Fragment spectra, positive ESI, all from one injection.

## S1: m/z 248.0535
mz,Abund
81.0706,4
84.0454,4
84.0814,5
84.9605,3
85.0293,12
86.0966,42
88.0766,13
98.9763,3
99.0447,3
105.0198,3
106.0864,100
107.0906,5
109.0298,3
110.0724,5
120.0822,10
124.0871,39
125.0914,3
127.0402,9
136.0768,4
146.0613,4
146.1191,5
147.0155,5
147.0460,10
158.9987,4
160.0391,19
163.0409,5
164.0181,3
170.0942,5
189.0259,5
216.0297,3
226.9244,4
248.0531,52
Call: Composition C10H11NNaO5+; not identified further. Another ion of the same compound would help confirm this. Some main peaks are unassigned, so the spectrum may be mixed. Elutes at 1.9 min.

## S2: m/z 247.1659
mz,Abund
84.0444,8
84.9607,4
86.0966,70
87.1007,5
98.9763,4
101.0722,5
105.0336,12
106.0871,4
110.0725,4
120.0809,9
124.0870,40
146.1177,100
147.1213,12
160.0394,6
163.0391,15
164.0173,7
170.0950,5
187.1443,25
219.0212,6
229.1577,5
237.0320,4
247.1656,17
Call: Tentative composition C11H23N2O4+. Class: Carboxylic acids and derivatives. Confidence 0.59. Elutes at 1.9 min.
Annotated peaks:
- m/z 247.1656 precursor
- m/z 187.1443 C9H19N2O2+
- m/z 146.1177 C7H16NO2+
- m/z 120.0809 C8H10N+
- m/z 105.0336 C7H5O+
- m/z 86.0966 C5H12N+
- m/z 84.0444 C4H6NO+

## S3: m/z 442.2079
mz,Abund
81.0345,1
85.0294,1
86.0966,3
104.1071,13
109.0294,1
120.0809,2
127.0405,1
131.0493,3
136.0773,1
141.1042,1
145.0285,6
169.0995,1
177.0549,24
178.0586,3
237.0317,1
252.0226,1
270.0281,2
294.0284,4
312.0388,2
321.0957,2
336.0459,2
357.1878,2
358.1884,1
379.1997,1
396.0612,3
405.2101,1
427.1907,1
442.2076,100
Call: By mass alone: 120.0809 C8H10N+, 104.1071 C5H14NO+, 86.0966 C5H12N+, 85.0294 C4H5O2+, 81.0345 C5H5O+. Possible markers: 104.1071 (choline). Elutes at 1.9 min.

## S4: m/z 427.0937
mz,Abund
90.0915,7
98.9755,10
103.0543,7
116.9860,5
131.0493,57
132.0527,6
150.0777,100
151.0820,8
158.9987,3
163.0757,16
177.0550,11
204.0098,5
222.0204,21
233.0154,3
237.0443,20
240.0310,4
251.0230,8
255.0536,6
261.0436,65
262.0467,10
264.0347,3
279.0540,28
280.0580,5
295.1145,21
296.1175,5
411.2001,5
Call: By mass alone: 103.0543 C8H7+, 90.0915 C4H12NO+. Elutes at 1.9 min.

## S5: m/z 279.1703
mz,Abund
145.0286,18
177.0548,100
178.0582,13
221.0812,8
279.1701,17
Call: [M+H]+ of C15H22N2O3; best candidate, uncertain: Feruloylcadaverine, COc1cc(C=CC(=O)NCCCCCN)ccc1O. Class: Cinnamic acids and derivatives. Confidence 0.68. Elutes at 1.9 min.
Candidates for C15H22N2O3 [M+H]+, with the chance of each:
- Feruloylcadaverine, COc1cc(C=CC(=O)NCCCCCN)ccc1O: 0.68
- none of these: 0.32
Annotated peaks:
- m/z 279.1701 precursor
- m/z 177.0548 C10H9O3+
- m/z 145.0286 C9H5O2+

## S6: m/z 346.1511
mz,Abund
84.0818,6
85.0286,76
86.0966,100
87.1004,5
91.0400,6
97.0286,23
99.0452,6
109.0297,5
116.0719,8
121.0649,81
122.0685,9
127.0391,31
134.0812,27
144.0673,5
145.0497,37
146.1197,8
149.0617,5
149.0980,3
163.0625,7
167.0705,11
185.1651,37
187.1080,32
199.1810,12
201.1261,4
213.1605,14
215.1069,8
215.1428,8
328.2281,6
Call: Tentative composition C15H24NO8+. This scan alone may not settle the call. Confidence 0.77. Elutes at 1.9 min.
Annotated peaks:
- m/z 215.1069 C14H15O2+
- m/z 167.0705 C9H11O3+
- m/z 145.0497 C6H9O4+
- m/z 127.0391 C6H7O3+
- m/z 121.0649 C8H9O+
- m/z 97.0286 C5H5O2+
- m/z 91.0400 C3H7O3+
- m/z 85.0286 C4H5O2+

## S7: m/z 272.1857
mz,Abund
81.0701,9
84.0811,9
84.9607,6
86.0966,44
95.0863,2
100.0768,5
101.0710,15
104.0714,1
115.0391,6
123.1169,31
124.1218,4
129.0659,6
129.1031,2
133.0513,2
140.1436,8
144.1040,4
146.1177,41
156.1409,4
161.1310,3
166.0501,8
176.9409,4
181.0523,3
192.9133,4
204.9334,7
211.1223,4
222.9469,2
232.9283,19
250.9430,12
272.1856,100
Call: Tentative composition C14H26NO4+. Confidence 0.71. Elutes at 1.9 min.
Candidates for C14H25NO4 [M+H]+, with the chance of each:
- CC1(C)CC(OC(=O)CCCC(=O)O)CC(C)(C)N1: 0.23
- COC(=O)CCC(=O)OC1CC(C)(C)NC(C)(C)C1: 0.04
- none of these: 0.73
Annotated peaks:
- m/z 272.1856 precursor
- m/z 146.1177 C7H16NO2+
- m/z 140.1436 C9H18N+
- m/z 123.1169 C9H15+
- m/z 115.0391 C5H7O3+
- m/z 95.0863 C7H11+
- m/z 86.0966 C5H12N+
- m/z 84.0811 C5H10N+
- m/z 81.0701 C6H9+

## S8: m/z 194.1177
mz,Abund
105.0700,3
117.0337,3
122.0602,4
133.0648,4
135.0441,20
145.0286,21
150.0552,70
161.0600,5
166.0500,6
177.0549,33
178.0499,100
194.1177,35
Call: Tentative composition C11H16NO2+. Some main peaks are unassigned, so the spectrum may be mixed. Elutes at 1.9 min.

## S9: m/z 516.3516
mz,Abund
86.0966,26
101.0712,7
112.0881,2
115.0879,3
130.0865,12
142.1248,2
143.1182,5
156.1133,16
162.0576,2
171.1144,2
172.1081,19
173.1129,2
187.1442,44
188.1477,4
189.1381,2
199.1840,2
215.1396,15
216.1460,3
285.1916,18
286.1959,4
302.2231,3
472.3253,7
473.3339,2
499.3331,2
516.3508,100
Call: C23H46N7O6+; most likely C23H45N7O6 as [M+H]+. No structure assigned. Confidence 0.81. Elutes at 1.9 min.
Annotated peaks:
- m/z 516.3508 precursor
- m/z 472.3253 C21H42N7O5+
- m/z 285.1916 C13H25N4O3+
- m/z 216.1460 C8H18N5O2+
- m/z 215.1396 C10H19N2O3+
- m/z 189.1381 C12H17N2+
- m/z 187.1442 C9H19N2O2+
- m/z 172.1081 C7H14N3O2+
- m/z 156.1133 C7H14N3O+
- m/z 143.1182 C7H15N2O+
- m/z 130.0865 C6H12NO2+
- m/z 101.0712 C4H9N2O+
- m/z 86.0966 C5H12N+

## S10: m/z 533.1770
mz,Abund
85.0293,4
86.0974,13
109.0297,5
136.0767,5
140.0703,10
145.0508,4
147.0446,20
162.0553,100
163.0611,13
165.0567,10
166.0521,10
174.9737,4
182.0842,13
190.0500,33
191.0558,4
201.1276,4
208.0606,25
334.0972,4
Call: Ranked ion formulas (unconfirmed): C25H29N2O11+ (91% of fragment height). By mass alone: 86.0974 C5H12N+. Elutes at 1.9 min.

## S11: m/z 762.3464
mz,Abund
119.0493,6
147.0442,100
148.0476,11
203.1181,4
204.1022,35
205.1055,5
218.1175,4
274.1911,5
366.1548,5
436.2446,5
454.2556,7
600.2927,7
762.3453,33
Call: C37H52N3O14+; most likely C37H51N3O14 as [M+H]+. No structure assigned. Confidence 0.86. Elutes at 1.8 min.
Candidates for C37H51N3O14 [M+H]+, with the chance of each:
- O=C(C=Cc1ccc(OC2OC(CO)C(O)C(O)C2O)cc1)NCCCCNCCCNC(=O)C=Cc1ccc(OC2OC(CO)C(O)C(O)C2O)cc1 (in silico): 0.13
- none of these: 0.87
Annotated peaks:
- m/z 762.3453 precursor
- m/z 600.2927 C31H42N3O9+
- m/z 454.2556 C22H36N3O7+
- m/z 436.2446 C22H34N3O6+
- m/z 366.1548 C18H24NO7+
- m/z 274.1911 C16H24N3O+
- m/z 204.1022 C12H14NO2+
- m/z 203.1181 C12H15N2O+
- m/z 147.0442 C9H7O2+
- m/z 119.0493 C8H7O+

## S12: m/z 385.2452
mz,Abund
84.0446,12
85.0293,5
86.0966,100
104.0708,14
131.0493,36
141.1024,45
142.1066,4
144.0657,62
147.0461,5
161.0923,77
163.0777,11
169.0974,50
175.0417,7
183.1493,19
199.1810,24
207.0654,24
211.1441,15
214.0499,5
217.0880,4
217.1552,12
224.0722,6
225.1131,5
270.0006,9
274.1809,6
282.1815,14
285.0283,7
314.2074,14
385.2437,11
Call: C18H33N4O5+; most likely C18H32N4O5 as [M+H]+. No structure assigned. Class: Polypeptides. This scan alone may not settle the call. Confidence 0.87. Elutes at 1.9 min.
Candidates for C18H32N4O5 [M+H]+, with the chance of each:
- CC(C)CC(NC(=O)C1CCCN1C(=O)C(N)C(C)C)C(=O)NCC(=O)O (in silico): 0.12
- CCC(C)C(NC(=O)C1CCCN1C(=O)C(N)C(C)C)C(=O)NCC(=O)O (in silico): 0.03
- none of these: 0.85
Annotated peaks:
- m/z 385.2437 precursor
- m/z 314.2074 C15H28N3O4+
- m/z 282.1815 C14H24N3O3+
- m/z 274.1809 C17H24NO2+
- m/z 225.1131 C12H17O4+
- m/z 217.1552 C10H21N2O3+
- m/z 211.1441 C11H19N2O2+
- m/z 199.1810 C11H23N2O+
- m/z 183.1493 C10H19N2O+
- m/z 169.0974 C8H13N2O2+
- m/z 161.0923 C6H13N2O3+
- m/z 144.0657 C6H10NO3+
- m/z 141.1024 C7H13N2O+
- m/z 131.0493 C9H7O+
- m/z 104.0708 C4H10NO2+
- m/z 86.0966 C5H12N+
- m/z 85.0293 C4H5O2+
- m/z 84.0446 C4H6NO+

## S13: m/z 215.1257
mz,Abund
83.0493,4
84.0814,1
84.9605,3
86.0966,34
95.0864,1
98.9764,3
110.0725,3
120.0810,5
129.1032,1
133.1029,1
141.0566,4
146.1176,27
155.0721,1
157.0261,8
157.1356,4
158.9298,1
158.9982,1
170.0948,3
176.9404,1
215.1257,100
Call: By mass alone: 120.0810 C8H10N+, 86.0966 C5H12N+. Possible markers: 120.0810 (phenylalanine immonium), 86.0966 (leucine or isoleucine immonium). Elutes at 1.8 min.

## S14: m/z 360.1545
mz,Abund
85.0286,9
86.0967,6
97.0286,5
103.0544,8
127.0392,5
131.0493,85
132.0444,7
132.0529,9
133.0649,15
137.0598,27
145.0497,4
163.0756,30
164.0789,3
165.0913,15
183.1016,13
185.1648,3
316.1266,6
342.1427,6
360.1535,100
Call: Ranked ion formulas (unconfirmed): C18H22N3O5+ (92% of fragment height). By mass alone: 103.0544 C8H7+, 86.0967 C5H12N+, 85.0286 C4H5O2+. Elutes at 1.9 min.

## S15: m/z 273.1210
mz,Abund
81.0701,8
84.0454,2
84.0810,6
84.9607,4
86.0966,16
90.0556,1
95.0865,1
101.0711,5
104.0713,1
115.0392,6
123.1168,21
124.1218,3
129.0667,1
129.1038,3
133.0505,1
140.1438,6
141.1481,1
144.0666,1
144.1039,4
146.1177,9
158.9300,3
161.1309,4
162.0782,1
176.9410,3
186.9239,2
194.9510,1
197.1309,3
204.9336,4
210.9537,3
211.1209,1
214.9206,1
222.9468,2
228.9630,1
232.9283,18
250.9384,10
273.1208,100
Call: Tentative composition C13H18N2NaO3+. Another ion of the same compound would help confirm this. Confidence 0.53. Elutes at 1.8 min.
Annotated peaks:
- m/z 273.1208 precursor
- m/z 146.1177 C7H16NO2+
- m/z 144.0666 C6H10NO3+
- m/z 123.1168 C9H15+
- m/z 115.0392 C5H7O3+
- m/z 104.0713 C4H10NO2+
- m/z 101.0711 C4H9N2O+
- m/z 95.0865 C7H11+
- m/z 86.0966 C5H12N+
- m/z 84.0810 C5H10N+
- m/z 84.0454 C4H6NO+
- m/z 81.0701 C6H9+

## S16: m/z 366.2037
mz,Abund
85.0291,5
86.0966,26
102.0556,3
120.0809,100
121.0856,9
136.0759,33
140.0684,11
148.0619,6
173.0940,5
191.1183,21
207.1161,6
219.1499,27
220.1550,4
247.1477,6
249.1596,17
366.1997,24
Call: By mass alone: 120.0809 C8H10N+, 86.0966 C5H12N+, 85.0291 C4H5O2+. Possible markers: 120.0809 (phenylalanine immonium), 86.0966 (leucine or isoleucine immonium). Elutes at 1.9 min.

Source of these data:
Sample origin: Zea mays with Bacillus subtilis
MS platform: Q-Exactive
Study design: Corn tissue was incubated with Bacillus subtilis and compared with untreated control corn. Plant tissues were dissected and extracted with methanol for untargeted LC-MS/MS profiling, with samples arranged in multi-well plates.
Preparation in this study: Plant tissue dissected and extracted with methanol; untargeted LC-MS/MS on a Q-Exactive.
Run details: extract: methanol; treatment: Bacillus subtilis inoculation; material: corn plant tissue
Data set: Corn-Bacillus Interaction V
Keywords: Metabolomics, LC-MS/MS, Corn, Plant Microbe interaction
